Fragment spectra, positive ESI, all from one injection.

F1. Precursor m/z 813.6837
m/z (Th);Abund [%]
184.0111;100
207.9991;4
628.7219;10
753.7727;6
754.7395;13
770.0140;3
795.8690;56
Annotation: Tentative composition C47H94N2O6P+. This ion alone may not settle the call. RT = 63.2 min

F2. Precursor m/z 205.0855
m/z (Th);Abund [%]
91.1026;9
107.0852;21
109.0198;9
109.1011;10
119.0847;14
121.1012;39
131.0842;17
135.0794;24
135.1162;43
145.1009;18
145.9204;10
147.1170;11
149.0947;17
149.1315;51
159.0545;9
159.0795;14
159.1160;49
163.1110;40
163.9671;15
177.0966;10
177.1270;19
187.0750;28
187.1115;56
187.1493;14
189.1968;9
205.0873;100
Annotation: Tentative composition C12H13O3+. RT = 63.2 min

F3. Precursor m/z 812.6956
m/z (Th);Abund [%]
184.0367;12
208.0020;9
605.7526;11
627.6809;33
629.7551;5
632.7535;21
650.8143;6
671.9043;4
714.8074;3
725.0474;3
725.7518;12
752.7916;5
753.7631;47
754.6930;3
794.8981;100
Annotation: Composition C48H94NO8+; not identified further. A better scan would help confirm this. Some main peaks are unassigned, so the spectrum may be mixed. RT = 63.3 min

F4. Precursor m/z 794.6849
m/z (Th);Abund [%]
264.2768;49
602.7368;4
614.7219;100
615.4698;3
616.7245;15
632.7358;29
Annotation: Composition C48H92NO7+; not identified further. A better scan would help confirm this. Some main peaks are unassigned, so the spectrum may be mixed. RT = 63.3 min

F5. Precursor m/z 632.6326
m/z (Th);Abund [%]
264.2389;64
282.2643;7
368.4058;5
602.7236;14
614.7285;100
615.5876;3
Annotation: Tentative composition C42H82NO2+. This ion alone may not settle the call. Some main peaks are unassigned, so the spectrum may be mixed. RT = 63.4 min

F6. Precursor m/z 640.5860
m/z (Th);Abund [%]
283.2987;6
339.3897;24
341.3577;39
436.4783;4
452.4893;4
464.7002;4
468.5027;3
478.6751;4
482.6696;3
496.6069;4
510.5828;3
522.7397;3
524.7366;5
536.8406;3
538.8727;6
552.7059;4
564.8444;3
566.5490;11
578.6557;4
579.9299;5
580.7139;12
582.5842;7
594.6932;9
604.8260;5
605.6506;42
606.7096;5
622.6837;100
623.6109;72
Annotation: Tentative composition C39H78NO5+. A better scan would help confirm this. Some main peaks are unassigned, so the spectrum may be mixed. RT = 63.5 min

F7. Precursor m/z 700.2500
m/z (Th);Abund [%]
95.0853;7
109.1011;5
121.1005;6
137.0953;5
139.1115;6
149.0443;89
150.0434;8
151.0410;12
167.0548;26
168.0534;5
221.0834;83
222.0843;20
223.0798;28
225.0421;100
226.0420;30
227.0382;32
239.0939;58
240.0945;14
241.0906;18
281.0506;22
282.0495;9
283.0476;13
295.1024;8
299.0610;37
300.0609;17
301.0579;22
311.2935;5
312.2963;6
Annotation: Low-mass fragments fit 109.1011 C8H13+, 95.0853 C7H11+. No confident formula. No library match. RT = 63.5 min

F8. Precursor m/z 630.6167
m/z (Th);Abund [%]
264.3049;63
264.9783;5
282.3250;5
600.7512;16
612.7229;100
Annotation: Likely inorganic or metal-containing ion. Confidence 0.80. RT = 63.6 min

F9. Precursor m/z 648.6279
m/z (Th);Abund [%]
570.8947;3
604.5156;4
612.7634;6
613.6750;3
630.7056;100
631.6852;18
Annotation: Composition C42H82NO3+; not identified further. A better scan would help confirm this. Some main peaks are unassigned, so the spectrum may be mixed. RT = 63.6 min

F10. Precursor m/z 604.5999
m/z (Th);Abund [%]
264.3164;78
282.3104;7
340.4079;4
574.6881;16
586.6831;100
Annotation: Composition C40H78NO2+; not identified further. A better scan would help confirm this. Some main peaks are unassigned, so the spectrum may be mixed. RT = 63.6 min

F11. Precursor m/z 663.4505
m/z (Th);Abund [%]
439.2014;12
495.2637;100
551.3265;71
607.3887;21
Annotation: [M+H]+ of C42H63O4P; probably Tris(2,4-di-tert-butylphenyl)phosphate, CC(C)(C)c1ccc(OP(=O)(Oc2ccc(C(C)(C)C)cc2C(C)(C)C)Oc2ccc(C(C)(C)C)cc2C(C)(C)C)c(C(C)(C)C)c1 or a near isomer. Class: Organic phosphoric acids and derivatives. Confidence 0.75. RT = 63.6 min.
Possible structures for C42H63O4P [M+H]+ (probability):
  Tris(2,4-di-tert-butylphenyl)phosphate, CC(C)(C)c1ccc(OP(=O)(Oc2ccc(C(C)(C)C)cc2C(C)(C)C)Oc2ccc(C(C)(C)C)cc2C(C)(C)C)c(C(C)(C)C)c1 (40%)
  tris(3,5-ditert-butylphenyl) phosphate, CC(C)(C)c1cc(OP(=O)(Oc2cc(C(C)(C)C)cc(C(C)(C)C)c2)Oc2cc(C(C)(C)C)cc(C(C)(C)C)c2)cc(C(C)(C)C)c1 (4%)
  something else (56%)
Fragment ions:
  607.3887 C38H56O4P+ loss of C4H8
  551.3265 C34H48O4P+
  495.2637 C30H40O4P+
  439.2014 C26H32O4P+

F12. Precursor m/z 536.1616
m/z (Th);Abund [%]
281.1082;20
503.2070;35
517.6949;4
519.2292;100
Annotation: Likely siloxane background ion. A better scan would help confirm this. Confidence 0.93. RT = 64.1 min

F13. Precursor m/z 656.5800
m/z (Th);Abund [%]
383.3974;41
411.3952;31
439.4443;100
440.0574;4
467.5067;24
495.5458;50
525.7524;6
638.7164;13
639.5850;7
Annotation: Composition C39H78NO6+; not identified further. A better scan would help confirm this. RT = 64.2 min

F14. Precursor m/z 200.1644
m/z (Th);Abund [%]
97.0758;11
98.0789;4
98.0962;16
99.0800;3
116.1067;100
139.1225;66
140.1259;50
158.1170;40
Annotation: Ion C11H22NO2+, likely [M+H]+ of C11H21NO2; structure open. Confidence 0.73. RT = 64.8 min.
Fragment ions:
  158.1170 C8H16NO2+ loss of C3H6
  116.1067 C6H14NO+ loss of C5H8O
  98.0962 C6H12N+

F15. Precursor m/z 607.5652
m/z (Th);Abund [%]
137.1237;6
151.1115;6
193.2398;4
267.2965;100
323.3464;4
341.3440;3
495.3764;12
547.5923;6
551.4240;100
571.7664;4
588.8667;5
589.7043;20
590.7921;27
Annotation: Composition C39H75O4+; not identified further. A better scan would help confirm this. RT = 64.9 min

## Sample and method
Species: Homo sapiens
Acquired on: LTQ Orbitrap Velos
Run details: material: primary lung fibroblasts; method: lipidomics LC-MS/MS, HSST3 column, positive mode; time: 36 h; treatment: icMERS-CoV infection
Data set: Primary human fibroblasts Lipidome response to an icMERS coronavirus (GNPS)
